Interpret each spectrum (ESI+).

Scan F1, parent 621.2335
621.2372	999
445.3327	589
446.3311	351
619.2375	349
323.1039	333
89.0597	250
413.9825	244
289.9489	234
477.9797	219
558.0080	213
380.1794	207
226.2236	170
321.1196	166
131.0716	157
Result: Small ions: 89.0597 C4H9O2+. No formula scored well. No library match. RT 322 s.

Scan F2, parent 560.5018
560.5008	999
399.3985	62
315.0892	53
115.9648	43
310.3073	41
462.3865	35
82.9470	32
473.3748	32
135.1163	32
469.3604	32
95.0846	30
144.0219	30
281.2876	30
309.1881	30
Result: The ion is C34H67NNaO3+. This ion alone may not settle the call. RT 817 s.

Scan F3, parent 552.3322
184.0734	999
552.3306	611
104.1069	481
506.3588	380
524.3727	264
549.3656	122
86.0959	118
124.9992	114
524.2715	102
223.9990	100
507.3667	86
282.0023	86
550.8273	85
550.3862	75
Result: Small ions: 104.1069 C5H14NO+, 86.0959 C5H12N+. No formula scored well. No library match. RT 492 s.

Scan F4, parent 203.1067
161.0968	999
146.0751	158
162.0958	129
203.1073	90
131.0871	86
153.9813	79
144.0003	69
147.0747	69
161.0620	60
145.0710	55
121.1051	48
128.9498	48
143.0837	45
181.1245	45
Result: Tentative composition C13H15O2+. May be an in-source fragment. (p = 0.87). RT 331 s.
Peaks:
- 203.1073 precursor
- 161.0968 C11H13O+

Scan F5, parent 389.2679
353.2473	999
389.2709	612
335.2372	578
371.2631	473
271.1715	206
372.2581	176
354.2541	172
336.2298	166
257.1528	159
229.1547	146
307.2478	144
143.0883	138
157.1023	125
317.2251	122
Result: C24H37O4+; most likely C24H36O4 as [M+H]+. No structure assigned. RT 293 s.

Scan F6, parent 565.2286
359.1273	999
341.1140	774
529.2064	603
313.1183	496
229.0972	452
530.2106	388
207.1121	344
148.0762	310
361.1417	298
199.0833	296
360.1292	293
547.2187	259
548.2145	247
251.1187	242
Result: Losses from the precursor: H2O to 547.2187, 2 H2O to 529.2064. No formula scored well. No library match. RT 303 s.

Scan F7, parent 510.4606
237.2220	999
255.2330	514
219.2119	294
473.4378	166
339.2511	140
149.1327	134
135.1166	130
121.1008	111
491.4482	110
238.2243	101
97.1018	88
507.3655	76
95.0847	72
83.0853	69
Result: Tentative composition C32H61O4+. The selected precursor is its M+1 isotope peak. (p = 0.73). RT 558 s.

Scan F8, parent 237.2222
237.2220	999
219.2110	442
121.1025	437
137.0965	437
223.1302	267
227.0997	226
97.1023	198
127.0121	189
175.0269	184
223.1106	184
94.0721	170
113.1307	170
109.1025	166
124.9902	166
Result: Tentative composition C16H29O+. Much of the strong signal is not assigned to this ion. RT 514 s.

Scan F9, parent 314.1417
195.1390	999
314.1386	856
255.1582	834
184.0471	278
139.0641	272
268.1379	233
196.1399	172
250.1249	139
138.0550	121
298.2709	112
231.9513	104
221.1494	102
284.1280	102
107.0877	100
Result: Losses from the precursor: CH2O2 + H2O to 250.1249. Small ions: 138.0550 C7H8NO2+. No formula scored well. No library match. RT 299 s.

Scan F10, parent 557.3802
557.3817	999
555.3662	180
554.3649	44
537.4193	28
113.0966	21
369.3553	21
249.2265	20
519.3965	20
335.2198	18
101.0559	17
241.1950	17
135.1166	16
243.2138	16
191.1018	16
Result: Tentative composition C32H54NaO6+. This ion alone may not settle the call. RT 573 s.

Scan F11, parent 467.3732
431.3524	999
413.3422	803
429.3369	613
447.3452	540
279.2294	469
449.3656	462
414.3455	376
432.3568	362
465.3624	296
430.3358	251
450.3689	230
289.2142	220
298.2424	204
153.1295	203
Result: The ion is C28H51O5+. RT 515 s.

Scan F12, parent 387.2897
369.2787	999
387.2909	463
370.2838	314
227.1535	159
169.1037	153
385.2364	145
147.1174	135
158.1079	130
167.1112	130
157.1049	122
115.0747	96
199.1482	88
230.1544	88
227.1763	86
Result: The ion is C25H39O3+. RT 386 s.

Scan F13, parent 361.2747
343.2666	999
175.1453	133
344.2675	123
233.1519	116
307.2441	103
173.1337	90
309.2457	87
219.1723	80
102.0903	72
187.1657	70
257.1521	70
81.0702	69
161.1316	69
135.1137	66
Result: The ion is C23H37O3+. RT 346 s.

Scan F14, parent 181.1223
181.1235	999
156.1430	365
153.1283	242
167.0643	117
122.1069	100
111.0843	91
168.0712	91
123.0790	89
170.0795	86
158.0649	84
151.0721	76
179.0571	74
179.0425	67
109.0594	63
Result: Tentative composition C11H17O2+. A better scan would help confirm this. RT 341 s.

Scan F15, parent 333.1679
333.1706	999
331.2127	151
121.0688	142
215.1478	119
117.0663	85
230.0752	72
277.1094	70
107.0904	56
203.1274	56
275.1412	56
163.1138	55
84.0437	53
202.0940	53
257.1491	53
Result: Small ions: 117.0663 C4H9N2O2+. No formula scored well. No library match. RT 337 s.

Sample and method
Organism: Homo sapiens
Instrument: maXis 4G
Preparation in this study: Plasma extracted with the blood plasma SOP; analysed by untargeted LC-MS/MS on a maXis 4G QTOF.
Clinical group: healthy
Material: blood plasma
Data set: Nobel twin study blood plasma
Tags: blood, serum, twins, NAFLD, Cirrhosis
